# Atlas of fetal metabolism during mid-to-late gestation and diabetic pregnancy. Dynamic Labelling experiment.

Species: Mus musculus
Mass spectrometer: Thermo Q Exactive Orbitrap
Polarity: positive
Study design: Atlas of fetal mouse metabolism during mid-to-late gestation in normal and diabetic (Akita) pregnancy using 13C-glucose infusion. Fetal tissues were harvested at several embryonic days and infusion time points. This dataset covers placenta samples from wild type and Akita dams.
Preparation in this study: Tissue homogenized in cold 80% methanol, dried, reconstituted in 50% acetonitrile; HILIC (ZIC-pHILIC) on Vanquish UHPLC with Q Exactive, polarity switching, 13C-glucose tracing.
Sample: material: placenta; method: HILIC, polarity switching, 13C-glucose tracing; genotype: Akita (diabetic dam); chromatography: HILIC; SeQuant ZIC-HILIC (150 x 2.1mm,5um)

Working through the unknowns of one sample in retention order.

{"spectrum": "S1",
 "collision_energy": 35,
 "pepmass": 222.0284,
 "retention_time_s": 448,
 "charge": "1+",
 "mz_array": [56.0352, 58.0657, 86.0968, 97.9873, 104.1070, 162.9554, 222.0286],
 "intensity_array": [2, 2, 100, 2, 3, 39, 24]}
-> Likely formula C5H14NO4P ([M+K]+, ion C5H14KNO4P+). (p = 0.81).
Fragment ions: 86.0968 C5H12N+ loss of H2KO4P | 162.9554 C2H5KO4P+ loss of C3H9N | 222.0286 C5H14KNO4P+ (precursor)
Possible structures for C5H14NO4P [M+K]+ (probability): Phosphocholine, C[N+](C)(C)CCOP(=O)([O-])O (0.32) | other (0.68)

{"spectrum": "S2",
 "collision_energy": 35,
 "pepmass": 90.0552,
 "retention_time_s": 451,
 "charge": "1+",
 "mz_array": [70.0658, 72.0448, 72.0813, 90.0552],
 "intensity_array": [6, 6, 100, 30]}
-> Ion formula C3H8NO2+; adduct and structure open. Much of the strong signal is not assigned to this ion.

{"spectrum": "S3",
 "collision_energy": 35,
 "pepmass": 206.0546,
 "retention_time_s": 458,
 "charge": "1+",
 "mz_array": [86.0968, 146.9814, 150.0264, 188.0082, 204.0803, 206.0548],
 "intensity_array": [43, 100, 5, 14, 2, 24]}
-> Likely Phosphocholine, C[N+](C)(C)CCOP(=O)([O-])O (C5H14NO4P, [M+Na]+). (p = 0.74).
Fragment ions: 86.0968 C5H12N+ loss of H2NaO4P | 146.9814 C2H5NaO4P+ loss of C3H9N | 206.0548 C5H14NNaO4P+ (precursor)
Possible structures for C5H14NO4P [M+Na]+ (probability): Phosphocholine, C[N+](C)(C)CCOP(=O)([O-])O (0.74) | other (0.26)

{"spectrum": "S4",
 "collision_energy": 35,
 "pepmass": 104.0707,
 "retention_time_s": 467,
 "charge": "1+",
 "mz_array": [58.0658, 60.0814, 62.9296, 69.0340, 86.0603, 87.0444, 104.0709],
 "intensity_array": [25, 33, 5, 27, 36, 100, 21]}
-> Likely gamma-Aminobutyric acid, NCCCC(=O)O (C4H9NO2, [M+H]+). (p = 0.73).
Fragment ions: 58.0658 C3H8N+ loss of CH2O2 | 60.0814 C3H10N+ loss of CO2 | 69.0340 C4H5O+ loss of H2O + NH3 | 86.0603 C4H8NO+ loss of H2O | 87.0444 C4H7O2+ loss of NH3 | 104.0709 C4H10NO2+ (precursor)
Possible structures for C4H9NO2 [M+H]+ (probability): gamma-Aminobutyric acid, NCCCC(=O)O (0.73) | other (0.27)

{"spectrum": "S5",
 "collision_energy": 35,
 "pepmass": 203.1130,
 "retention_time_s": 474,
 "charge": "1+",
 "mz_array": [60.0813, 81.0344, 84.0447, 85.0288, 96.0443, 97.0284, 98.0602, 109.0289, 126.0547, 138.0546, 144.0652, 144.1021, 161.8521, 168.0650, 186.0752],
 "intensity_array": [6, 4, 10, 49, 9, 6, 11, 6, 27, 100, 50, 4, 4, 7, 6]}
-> Ion formula probably C7H15N4O3+. (p = 0.57).
Fragment ions: 60.0813 C3H10N+ loss of C4H5N3O3 | 81.0344 C5H5O+ loss of C2H10N4O2 | 84.0447 C4H6NO+ loss of C3H9N3O2 | 85.0288 C4H5O2+ loss of C3H10N4O | 96.0443 C5H6NO+ loss of C2H9N3O2 | 97.0284 C5H5O2+ loss of C2H10N4O | 98.0602 C5H8NO+ loss of C2H7N3O2 | 126.0547 C6H8NO2+ loss of CH7N3O | 144.0652 C6H10NO3+ loss of CH5N3

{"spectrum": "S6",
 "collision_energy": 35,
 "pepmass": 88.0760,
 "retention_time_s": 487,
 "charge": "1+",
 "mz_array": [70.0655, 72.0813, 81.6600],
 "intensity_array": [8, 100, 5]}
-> Ion formula C4H10NO+; adduct and structure open.

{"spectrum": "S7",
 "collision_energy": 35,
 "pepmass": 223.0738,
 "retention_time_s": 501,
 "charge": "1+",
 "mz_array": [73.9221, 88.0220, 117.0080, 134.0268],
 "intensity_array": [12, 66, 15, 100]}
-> [M+H]+ of C7H14N2O4S; best candidate, uncertain: Cystathionine, NC(CCSCC(N)C(=O)O)C(=O)O. Likely class: Carboxylic acids and derivatives. (p = 0.66).
Fragment ions: 88.0220 C3H6NS+ loss of C4H9NO4 | 134.0268 C4H8NO2S+ loss of C3H7NO2
Possible structures for C7H14N2O4S [M+H]+ (probability): Cystathionine, NC(CCSCC(N)C(=O)O)C(=O)O (0.66) | CC(SCC(N)C(=O)O)C(N)C(=O)O (0.04) | other (0.30)

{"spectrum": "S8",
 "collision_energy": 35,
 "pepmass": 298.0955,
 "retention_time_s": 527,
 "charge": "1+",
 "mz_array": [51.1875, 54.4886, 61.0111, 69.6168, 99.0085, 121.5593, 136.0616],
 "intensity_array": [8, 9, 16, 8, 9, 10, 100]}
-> Ion formula C11H16N5O3S+; adduct and structure open. (p = 0.92).
Fragment ions: 61.0111 C2H5S+ | 99.0085 C4H3O3+ loss of C7H13N5S | 136.0616 C5H6N5+ loss of C6H10O3S
Possible structures for C11H15N5O3S [M+H]+ (probability): 5'-methylthioadenosine, CSCC1OC(n2cnc3c(N)ncnc32)C(O)C1O (0.32) | other (0.68)

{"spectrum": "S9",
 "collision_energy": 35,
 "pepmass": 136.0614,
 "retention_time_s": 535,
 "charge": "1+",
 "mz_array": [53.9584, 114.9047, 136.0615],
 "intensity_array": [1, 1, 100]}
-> Ion formula C5H6N5+; adduct and structure open. This scan alone may not settle the call.

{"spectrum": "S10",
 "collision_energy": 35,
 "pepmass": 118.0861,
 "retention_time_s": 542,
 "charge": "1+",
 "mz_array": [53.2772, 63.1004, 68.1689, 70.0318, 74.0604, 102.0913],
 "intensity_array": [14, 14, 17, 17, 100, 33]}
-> Ion formula C5H12NO2+; adduct and structure open. (p = 1.00).
Fragment ions: 74.0604 C3H8NO+ loss of C2H4O

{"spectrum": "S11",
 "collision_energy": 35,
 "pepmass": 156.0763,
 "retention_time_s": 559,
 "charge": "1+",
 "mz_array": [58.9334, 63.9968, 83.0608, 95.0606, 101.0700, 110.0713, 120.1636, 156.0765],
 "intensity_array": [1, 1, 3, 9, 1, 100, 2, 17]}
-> Likely histidine, NC(Cc1c[nH]cn1)C(=O)O (C6H9N3O2, [M+H]+). Likely class: Carboxylic acids and derivatives. (p = 0.90).
Fragment ions: 95.0606 C5H7N2+ loss of CH3NO2 | 110.0713 C5H8N3+ histidine immonium | 156.0765 C6H10N3O2+ (precursor)
Possible structures for C6H9N3O2 [M+H]+ (probability): histidine, NC(Cc1c[nH]cn1)C(=O)O (0.90) | other (0.10)

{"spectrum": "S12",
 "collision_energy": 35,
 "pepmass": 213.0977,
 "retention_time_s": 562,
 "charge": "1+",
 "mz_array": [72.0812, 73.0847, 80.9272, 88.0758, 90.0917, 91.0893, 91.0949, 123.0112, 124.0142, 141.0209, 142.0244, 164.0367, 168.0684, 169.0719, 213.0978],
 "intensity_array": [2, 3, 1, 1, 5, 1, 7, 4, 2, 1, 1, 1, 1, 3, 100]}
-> Ion formula C7H18NO4S+; adduct and structure open. The selected precursor is its M+1 isotope peak.

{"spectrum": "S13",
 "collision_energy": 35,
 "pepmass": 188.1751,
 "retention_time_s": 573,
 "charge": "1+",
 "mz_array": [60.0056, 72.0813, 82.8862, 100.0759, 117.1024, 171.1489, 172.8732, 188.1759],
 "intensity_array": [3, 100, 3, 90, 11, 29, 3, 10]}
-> [M+H]+ of C9H21N3O; best candidate, uncertain: N1-Acetylspermidine, CC(=O)NCCCNCCCCN. Likely class: Carboximidic acids and derivatives. (p = 0.52).
Fragment ions: 72.0813 C4H10N+ loss of C5H12N2O | 100.0759 C5H10NO+ loss of C4H12N2 | 117.1024 C5H13N2O+ loss of C4H9N | 171.1489 C9H19N2O+ loss of NH3 | 188.1759 C9H22N3O+ (precursor)
Possible structures for C9H21N3O [M+H]+ (probability): N1-Acetylspermidine, CC(=O)NCCCNCCCCN (0.52) | N8-Acetylspermidine, CC(=O)NCCCCNCCCN (0.06) | other (0.42)

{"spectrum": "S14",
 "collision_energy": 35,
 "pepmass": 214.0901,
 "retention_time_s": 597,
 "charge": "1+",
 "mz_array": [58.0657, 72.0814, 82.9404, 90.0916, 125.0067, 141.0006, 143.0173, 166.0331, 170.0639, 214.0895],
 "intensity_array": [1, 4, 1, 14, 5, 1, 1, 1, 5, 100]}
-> Ion formula probably C7H18NO4S+. The selected precursor is its M+2 isotope peak. (p = 0.80)

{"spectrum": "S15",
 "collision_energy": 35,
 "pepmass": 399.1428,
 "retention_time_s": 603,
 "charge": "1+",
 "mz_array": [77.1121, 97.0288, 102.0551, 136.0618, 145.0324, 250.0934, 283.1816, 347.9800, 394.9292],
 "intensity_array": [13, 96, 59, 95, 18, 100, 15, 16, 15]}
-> Low-mass fragments fit 102.0551 C4H8NO2+, 97.0288 C5H5O2+. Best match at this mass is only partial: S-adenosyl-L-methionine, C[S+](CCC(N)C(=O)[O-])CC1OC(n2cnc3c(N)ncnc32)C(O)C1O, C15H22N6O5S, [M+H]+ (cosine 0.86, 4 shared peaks).

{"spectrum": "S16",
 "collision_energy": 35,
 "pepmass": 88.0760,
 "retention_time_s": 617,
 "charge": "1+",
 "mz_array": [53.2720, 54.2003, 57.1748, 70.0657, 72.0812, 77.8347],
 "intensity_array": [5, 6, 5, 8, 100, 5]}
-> Ion formula C4H10NO+; adduct and structure open.

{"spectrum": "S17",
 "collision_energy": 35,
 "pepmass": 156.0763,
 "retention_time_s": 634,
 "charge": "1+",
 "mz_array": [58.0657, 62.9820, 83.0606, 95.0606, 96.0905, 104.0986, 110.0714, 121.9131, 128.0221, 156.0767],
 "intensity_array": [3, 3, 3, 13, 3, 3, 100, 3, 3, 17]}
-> Likely histidine, NC(Cc1c[nH]cn1)C(=O)O (C6H9N3O2, [M+H]+). Likely class: Carboxylic acids and derivatives. (p = 0.89).
Fragment ions: 95.0606 C5H7N2+ loss of CH3NO2 | 110.0714 C5H8N3+ histidine immonium | 156.0767 C6H10N3O2+ (precursor)
Possible structures for C6H9N3O2 [M+H]+ (probability): histidine, NC(Cc1c[nH]cn1)C(=O)O (0.89) | other (0.11)

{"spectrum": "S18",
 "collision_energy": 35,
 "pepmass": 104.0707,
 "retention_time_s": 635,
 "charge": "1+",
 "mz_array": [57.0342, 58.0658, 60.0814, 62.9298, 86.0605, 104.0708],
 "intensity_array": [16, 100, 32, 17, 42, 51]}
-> Tentatively 3-aminoisobutanoic acid, CC(CN)C(=O)O or a related isomer (C4H9NO2, [M+H]+). (p = 0.56).
Fragment ions: 57.0342 C3H5O+ loss of CH5NO | 58.0658 C3H8N+ loss of CH2O2 | 60.0814 C3H10N+ loss of CO2 | 86.0605 C4H8NO+ loss of H2O | 104.0708 C4H10NO2+ (precursor)
Possible structures for C4H9NO2 [M+H]+ (probability): 3-aminoisobutanoic acid, CC(CN)C(=O)O (0.34) | other (0.66)

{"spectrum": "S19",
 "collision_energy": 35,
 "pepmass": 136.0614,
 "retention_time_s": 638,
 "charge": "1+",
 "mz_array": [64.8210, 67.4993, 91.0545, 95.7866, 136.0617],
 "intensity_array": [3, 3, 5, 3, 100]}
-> Ion formula C5H6N5+; adduct and structure open. May be an in-source fragment.

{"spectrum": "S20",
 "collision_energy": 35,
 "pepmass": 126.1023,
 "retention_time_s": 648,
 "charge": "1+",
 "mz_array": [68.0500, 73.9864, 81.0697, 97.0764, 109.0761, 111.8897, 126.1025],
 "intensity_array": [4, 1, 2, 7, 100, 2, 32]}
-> Ion formula C6H12N3+; adduct and structure open. Likely class: Organonitrogen compounds. This scan alone may not settle the call. (p = 0.97).
Fragment ions: 97.0764 C5H9N2+ loss of CH3N | 109.0761 C6H9N2+ loss of NH3 | 126.1025 C6H12N3+ (precursor)

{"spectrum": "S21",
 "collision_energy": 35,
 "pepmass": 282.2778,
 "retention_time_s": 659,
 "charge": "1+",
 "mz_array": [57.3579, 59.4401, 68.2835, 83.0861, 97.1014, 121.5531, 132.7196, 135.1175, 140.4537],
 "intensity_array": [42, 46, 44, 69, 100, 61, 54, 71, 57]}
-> Ion formula C18H36NO+; adduct and structure open. Much of the strong signal is not assigned to this ion.

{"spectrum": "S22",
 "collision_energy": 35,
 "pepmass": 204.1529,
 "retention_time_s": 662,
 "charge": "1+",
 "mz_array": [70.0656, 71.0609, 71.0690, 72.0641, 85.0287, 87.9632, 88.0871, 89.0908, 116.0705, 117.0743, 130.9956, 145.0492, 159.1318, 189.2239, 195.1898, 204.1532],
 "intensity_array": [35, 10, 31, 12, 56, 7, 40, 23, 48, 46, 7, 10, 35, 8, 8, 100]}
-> Tentatively Symmetric dimethylarginine, CN=C(NC)NCCCC(N)C(=O)O or a related isomer (C8H18N4O2, [M+H]+). Likely class: Carboxylic acids and derivatives. The selected precursor is its M+1 isotope peak. (p = 0.65)
